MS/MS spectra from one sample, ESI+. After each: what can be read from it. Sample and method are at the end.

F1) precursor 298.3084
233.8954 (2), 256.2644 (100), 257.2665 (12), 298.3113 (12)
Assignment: Likely formula C19H39NO ([M+H]+, ion C19H40NO+). Observed at 11.1 min.
Annotated peaks: 298.3113 C19H40NO+ precursor | 256.2644 C16H34NO+

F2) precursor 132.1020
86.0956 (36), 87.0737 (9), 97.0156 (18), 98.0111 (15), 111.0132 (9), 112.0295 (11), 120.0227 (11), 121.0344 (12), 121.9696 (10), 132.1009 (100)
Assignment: Likely formula C6H13NO2 ([M+H]+, ion C6H14NO2+). Observed at 10.0 min.

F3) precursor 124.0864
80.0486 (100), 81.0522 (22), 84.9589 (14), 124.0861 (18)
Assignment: Likely formula C6H9N3 ([M+H]+, ion C6H10N3+). Observed at 9.6 min.
Annotated peaks: 124.0861 C6H10N3+ precursor | 80.0486 C5H6N+

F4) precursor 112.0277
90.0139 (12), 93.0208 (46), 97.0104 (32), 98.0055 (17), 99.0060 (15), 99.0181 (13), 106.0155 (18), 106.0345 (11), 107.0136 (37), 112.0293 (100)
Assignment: Not annotated. Observed at 8.8 min.

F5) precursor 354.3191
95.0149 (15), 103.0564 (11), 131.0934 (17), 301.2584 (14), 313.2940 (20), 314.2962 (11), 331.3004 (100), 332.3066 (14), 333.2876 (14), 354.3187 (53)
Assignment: No confident match or formula. Observed at 11.4 min.

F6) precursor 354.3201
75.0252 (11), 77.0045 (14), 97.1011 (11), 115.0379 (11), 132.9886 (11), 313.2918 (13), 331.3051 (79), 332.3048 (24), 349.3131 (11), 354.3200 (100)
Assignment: Unassigned. Observed at 10.3 min.

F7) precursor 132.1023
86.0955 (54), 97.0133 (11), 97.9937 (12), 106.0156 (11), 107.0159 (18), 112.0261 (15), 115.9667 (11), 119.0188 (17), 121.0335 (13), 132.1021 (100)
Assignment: Likely formula C6H13NO2 ([M+H]+, ion C6H14NO2+). Observed at 9.5 min.

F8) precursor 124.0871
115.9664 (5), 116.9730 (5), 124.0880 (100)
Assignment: Best ion formula, uncertain: C6H10N3+. This scan alone may not settle the call. Observed at 11.4 min.

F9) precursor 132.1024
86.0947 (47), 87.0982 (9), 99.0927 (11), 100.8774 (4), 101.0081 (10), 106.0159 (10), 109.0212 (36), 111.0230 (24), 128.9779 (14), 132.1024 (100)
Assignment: Ion formula C6H14NO2+; adduct and structure open. Observed at 11.2 min.

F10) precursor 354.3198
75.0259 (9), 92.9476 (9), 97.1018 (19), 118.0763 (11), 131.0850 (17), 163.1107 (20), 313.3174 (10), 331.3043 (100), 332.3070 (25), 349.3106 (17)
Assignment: Unknown. Observed at 11.4 min.

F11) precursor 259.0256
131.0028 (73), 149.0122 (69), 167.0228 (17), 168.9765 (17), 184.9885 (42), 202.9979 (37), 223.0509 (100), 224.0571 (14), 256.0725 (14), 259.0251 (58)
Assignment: Reads as metal adduct ion. Observed at 8.6 min.

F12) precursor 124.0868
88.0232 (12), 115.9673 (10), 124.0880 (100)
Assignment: Best ion formula, uncertain: C6H10N3+. This scan alone may not settle the call. Observed at 11.3 min.

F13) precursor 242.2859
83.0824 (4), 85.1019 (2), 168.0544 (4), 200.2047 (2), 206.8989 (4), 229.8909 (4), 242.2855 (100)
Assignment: Ion formula C16H36N+; adduct and structure open. This scan alone may not settle the call. Observed at 10.7 min.

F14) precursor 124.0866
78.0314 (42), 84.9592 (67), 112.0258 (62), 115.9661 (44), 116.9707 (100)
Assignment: Ion formula C6H10N3+; adduct and structure open. This scan alone may not settle the call. Observed at 10.3 min.

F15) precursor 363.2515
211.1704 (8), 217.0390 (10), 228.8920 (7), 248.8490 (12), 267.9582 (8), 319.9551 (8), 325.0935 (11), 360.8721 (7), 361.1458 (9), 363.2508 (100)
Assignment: Best ion formula, uncertain: C20H36NaO4+. Another ion of the same compound would help confirm this. Observed at 9.5 min.

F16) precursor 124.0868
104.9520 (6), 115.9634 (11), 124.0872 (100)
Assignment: Best ion formula, uncertain: C6H10N3+. This scan alone may not settle the call. Observed at 11.2 min.

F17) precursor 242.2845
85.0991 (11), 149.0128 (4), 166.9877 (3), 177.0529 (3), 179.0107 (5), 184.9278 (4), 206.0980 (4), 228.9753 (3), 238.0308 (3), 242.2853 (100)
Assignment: Ion formula C16H36N+; adduct and structure open. Observed at 8.6 min.

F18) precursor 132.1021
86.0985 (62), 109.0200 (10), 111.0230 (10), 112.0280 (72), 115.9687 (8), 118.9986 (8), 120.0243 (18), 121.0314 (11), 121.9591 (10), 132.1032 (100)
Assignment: Ion formula C6H14NO2+; adduct and structure open. Observed at 9.6 min.

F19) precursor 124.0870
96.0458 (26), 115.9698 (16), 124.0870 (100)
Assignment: Best ion formula, uncertain: C6H10N3+. This scan alone may not settle the call. Observed at 11.4 min.

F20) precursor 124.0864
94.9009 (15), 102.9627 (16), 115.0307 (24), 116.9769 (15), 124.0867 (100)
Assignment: Best ion formula, uncertain: C6H10N3+. This scan alone may not settle the call. Observed at 9.5 min.

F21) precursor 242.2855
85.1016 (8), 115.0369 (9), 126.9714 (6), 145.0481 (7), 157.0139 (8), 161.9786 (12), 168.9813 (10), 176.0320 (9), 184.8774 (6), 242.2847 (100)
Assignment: Best ion formula, uncertain: C16H36N+. This scan alone may not settle the call. Observed at 9.7 min.

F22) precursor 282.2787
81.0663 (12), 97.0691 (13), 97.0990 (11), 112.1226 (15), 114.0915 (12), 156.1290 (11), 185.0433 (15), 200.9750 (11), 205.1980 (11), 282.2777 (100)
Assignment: Best ion formula, uncertain: C18H36NO+. Observed at 10.1 min.

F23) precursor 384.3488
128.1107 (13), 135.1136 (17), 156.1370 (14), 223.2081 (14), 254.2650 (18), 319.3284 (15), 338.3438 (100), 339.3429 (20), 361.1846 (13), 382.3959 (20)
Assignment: Ion formula C23H46NO3+; adduct and structure open. Much of the strong signal is not assigned to this ion. Observed at 10.8 min.

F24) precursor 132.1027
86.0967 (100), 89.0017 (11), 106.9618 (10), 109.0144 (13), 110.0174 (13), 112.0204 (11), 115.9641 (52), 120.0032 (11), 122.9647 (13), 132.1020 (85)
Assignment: Likely formula C6H13NO2 ([M+H]+, ion C6H14NO2+). Observed at 10.7 min.

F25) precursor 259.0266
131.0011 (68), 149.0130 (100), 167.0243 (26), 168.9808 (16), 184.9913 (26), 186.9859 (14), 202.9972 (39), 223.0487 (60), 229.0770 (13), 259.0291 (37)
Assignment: Reads as metal adduct ion. Observed at 8.6 min.

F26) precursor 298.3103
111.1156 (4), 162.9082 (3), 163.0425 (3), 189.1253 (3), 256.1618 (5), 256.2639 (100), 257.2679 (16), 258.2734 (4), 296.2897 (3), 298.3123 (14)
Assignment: Likely formula C19H39NO ([M+H]+, ion C19H40NO+). This scan alone may not settle the call. Observed at 11.1 min.
Annotated peaks: 298.3123 C19H40NO+ precursor | 256.2639 C16H34NO+

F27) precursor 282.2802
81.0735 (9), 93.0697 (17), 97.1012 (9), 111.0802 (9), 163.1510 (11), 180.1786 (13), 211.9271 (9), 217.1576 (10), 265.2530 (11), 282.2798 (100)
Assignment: Best ion formula, uncertain: C18H36NO+. Observed at 10.1 min.

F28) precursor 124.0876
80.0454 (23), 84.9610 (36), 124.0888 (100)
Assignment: Best ion formula, uncertain: C6H10N3+. This scan alone may not settle the call. Observed at 9.7 min.

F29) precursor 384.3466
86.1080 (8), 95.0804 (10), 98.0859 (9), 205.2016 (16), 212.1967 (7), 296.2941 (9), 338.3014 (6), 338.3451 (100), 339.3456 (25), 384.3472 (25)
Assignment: Ion formula C23H46NO3+; adduct and structure open. Observed at 10.8 min.

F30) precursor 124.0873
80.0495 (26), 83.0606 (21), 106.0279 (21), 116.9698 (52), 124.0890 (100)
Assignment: Ion formula C6H10N3+; adduct and structure open. Observed at 10.3 min.

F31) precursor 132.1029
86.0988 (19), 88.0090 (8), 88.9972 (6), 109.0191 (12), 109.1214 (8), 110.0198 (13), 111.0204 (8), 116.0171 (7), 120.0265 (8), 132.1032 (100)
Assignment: Best ion formula, uncertain: C6H14NO2+. This scan alone may not settle the call. Observed at 11.4 min.

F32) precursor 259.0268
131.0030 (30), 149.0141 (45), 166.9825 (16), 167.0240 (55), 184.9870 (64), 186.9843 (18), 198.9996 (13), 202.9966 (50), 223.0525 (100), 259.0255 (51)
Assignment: Reads as metal adduct ion. Observed at 8.6 min.

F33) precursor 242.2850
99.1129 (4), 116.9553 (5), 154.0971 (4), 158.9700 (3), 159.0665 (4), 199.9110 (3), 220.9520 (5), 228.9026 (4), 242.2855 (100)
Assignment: Best ion formula, uncertain: C16H36N+. Observed at 10.8 min.

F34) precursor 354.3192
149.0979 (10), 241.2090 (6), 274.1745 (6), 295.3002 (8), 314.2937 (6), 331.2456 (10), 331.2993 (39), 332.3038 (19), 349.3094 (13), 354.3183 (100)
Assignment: Not annotated. Observed at 10.9 min.

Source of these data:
Species: Mus musculus
Instrument: maXis
Preparation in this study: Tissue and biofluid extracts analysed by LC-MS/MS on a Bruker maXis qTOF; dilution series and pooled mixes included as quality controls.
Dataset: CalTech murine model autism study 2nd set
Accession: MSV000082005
